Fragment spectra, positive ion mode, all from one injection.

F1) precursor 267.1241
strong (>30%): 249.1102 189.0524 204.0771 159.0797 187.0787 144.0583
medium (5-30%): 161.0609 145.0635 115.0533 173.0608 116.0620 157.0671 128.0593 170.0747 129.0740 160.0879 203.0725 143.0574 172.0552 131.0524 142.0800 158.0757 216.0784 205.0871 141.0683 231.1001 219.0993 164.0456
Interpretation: Likely formula C14H18O5 ([M+H]+, ion C14H19O5+). RT = 1.8 min

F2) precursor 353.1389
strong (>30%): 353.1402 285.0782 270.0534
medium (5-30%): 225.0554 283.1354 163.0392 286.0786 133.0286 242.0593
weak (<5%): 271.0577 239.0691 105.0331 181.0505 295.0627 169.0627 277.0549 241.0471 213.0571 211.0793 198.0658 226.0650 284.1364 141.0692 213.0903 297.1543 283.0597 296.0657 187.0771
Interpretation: Losses from the precursor: C5H8 to 285.0782. Best ion formula, uncertain: C21H21O5+. RT = 3.5 min

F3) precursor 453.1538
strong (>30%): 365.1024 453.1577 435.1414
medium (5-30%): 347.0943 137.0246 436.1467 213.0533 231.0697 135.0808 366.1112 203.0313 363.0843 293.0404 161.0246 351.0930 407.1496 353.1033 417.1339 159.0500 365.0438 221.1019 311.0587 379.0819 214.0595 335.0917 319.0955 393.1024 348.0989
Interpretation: Losses from the precursor: H2O to 435.1414. Best ion formula, uncertain: C25H25O8+. RT = 3.2 min

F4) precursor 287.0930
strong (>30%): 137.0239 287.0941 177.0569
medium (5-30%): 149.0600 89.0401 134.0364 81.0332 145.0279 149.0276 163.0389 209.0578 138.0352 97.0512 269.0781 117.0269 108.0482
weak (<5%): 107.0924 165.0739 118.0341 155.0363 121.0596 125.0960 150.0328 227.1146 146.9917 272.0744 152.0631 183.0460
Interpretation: Tentatively Homobutein, COc1cc(C=CC(=O)c2ccc(O)cc2O)ccc1O or a related isomer (C16H14O5, [M+H]+). Class: Linear 1,3-diarylpropanoids. RT = 2.9 min.
Candidates for C16H14O5 [M+H]+, with the chance of each: Homobutein, COc1cc(C=CC(=O)c2ccc(O)cc2O)ccc1O: 0.20 | COc1cc(C=CC(=O)c2cc(O)ccc2O)ccc1O: 0.07 | COc1cc(O)ccc1C=CC(=O)c1ccc(O)cc1O: 0.06 | 3,2',4'-Trihydroxy-4-methoxychalcone, COc1ccc(C=CC(=O)c2ccc(O)cc2O)cc1O: 0.06 | something else: 0.61

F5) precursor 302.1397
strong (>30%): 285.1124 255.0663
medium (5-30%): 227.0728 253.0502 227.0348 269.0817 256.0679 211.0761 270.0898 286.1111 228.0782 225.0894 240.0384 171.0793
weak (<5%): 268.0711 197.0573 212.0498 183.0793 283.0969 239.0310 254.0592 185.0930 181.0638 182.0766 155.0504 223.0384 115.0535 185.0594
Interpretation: Losses from the precursor: NH3 to 285.1124. The ion is C17H20NO4+. RT = 3.6 min

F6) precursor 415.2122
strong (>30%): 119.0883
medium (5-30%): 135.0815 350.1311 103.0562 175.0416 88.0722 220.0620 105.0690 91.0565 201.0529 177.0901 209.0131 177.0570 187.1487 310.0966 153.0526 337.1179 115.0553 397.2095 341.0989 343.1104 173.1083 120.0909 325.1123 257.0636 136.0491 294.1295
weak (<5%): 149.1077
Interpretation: The ion is C24H31O6+. Much of the strong signal is not assigned to this ion. RT = 3.5 min

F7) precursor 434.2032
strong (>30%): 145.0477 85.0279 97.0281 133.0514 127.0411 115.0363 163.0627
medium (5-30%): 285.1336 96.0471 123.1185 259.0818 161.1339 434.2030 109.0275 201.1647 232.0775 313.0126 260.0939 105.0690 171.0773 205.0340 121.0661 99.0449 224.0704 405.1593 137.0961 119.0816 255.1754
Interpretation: Best ion formula, uncertain: C19H32NO10+. RT = 2.0 min

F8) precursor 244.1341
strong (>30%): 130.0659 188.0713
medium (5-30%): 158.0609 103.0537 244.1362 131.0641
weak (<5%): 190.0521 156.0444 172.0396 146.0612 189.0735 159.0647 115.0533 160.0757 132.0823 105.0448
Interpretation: Losses from the precursor: C4H8 to 188.0713. Likely formula C15H17NO2 ([M+H]+, ion C15H18NO2+). RT = 3.2 min.
Candidates for C15H17NO2 [M+H]+, with the chance of each: Atanine, COc1c(CC=C(C)C)c(=O)[nH]c2ccccc12: 0.46 | 2-methoxy-3-(3-methylbut-2-enyl)-1H-quinolin-4-one, COc1[nH]c2ccccc2c(=O)c1CC=C(C)C: 0.04 | something else: 0.50

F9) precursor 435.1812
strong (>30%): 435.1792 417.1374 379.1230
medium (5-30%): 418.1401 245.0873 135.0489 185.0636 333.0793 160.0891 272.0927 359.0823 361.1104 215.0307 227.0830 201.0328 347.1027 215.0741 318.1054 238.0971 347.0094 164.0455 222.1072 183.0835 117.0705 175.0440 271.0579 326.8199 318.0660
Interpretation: Best ion formula, uncertain: C26H27O6+. RT = 3.9 min

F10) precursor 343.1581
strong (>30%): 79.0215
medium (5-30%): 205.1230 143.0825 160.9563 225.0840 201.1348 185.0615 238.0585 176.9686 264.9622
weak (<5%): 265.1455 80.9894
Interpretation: Best ion formula, uncertain: C20H23O5+. This scan alone may not settle the call. Much of the strong signal is not assigned to this ion. RT = 2.5 min

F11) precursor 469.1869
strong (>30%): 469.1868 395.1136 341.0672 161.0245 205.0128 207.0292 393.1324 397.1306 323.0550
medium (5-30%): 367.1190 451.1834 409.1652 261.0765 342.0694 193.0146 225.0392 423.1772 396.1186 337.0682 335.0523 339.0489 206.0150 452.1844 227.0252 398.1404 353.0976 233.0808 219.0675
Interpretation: Losses from the precursor: CH2O2 to 423.1772, C2H4O2 to 409.1652. Best ion formula, uncertain: C26H29O8+. RT = 3.0 min.
Candidates for C26H28O8 [M+H]+, with the chance of each: C=C(C)C(O)Cc1c(O)c(CC=C(C)C)c2oc(-c3ccc(O)c(O)c3)c(OC)c(=O)c2c1O: 0.07 | COc1c(O)c2c(c(-c3coc4cc(O)cc(O)c4c3=O)c1CC=C(C)C)CC(C(C)(C)O)O2: 0.06 | something else: 0.87

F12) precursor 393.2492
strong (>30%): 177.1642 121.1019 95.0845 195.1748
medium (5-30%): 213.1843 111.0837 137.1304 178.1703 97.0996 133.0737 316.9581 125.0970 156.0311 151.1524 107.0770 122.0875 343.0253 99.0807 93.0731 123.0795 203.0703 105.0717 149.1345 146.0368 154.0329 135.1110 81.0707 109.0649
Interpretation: Losses from the precursor: C6H12O6 to 213.1843. Likely formula C19H36O8 ([M+H]+, ion C19H37O8+). RT = 2.0 min.
Candidates for C19H36O8 [M+H]+, with the chance of each: CC(O)CCC1C(COC2OC(CO)C(O)C(O)C2O)CC(O)CC1(C)C: 0.23 | CC(CCC1C(CO)CC(O)CC1(C)C)OC1OC(CO)C(O)C(O)C1O: 0.06 | CC1CC(O)CC(C)(C)C1CCC(O)COC1OC(CO)C(O)C(O)C1O: 0.06 | CC1CC(O)CC(C)(C)C1CCC(CO)OC1OC(CO)C(O)C(O)C1O: 0.04 | CC(O)CCC1C(CO)CC(OC2OC(CO)C(O)C(O)C2O)CC1(C)C: 0.03 | something else: 0.58

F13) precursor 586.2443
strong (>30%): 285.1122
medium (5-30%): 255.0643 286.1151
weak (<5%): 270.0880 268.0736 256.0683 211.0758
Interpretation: Likely formula C17H19NO4 ([2M+NH4]+, ion C34H36NO8+). This ion alone may not settle the call. RT = 3.6 min

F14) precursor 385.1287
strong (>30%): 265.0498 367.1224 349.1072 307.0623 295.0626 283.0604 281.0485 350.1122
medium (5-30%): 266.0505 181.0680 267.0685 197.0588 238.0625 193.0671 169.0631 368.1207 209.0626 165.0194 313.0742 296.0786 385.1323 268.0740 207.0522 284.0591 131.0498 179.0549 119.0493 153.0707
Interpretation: Losses from the precursor: 2 H2O to 349.1072. Likely formula C21H20O7 ([M+H]+, ion C21H21O7+). RT = 2.9 min

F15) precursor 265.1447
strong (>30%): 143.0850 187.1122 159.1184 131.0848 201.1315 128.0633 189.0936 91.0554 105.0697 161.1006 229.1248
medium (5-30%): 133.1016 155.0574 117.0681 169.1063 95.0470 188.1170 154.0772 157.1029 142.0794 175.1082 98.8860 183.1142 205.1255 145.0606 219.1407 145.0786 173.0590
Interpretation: Losses from the precursor: 2 H2O to 229.1248, CH2O2 to 219.1407, C5H8O4 to 133.1016. Likely formula C15H20O4 ([M+H]+, ion C15H21O4+). RT = 2.4 min.
Candidates for C15H20O4 [M+H]+, with the chance of each: C=C1C(=O)OC2CC(C)(CCCC(C)=O)C(=O)CC12: 0.14 | something else: 0.86

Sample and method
MS platform: Maxis II HD Bruker q-TOF
Preparation in this study: Pooled pure compounds per plate column, analysed by LC-ESI-MS/MS on a Maxis II HD Bruker q-TOF in positive mode with one LC method.
Run type: standard
Material: (3aR,6R,7aR)-6-methyl-3-methylidene-6-(4-oxopentyl)-3a,4,7,7a-tetrahydro-1-benzofuran-2,5-dione
Study: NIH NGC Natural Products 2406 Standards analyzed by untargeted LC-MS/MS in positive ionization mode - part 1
Tags: Natural Products, NIH, Standards, Spectral libraries, Pure compounds
Accession: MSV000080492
